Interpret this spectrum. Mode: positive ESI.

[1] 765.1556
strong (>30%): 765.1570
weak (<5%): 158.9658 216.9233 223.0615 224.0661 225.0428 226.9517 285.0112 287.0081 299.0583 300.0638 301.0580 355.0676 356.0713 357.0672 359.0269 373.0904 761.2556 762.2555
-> Likely siloxane background ion. RT = 9.6 min

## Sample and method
Source given for the study: animalia
Mass spectrometer: maXis
Preparation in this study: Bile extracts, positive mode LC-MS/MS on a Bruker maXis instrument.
Method: positive mode LC-MS/MS, maXis
Material: bile
Study: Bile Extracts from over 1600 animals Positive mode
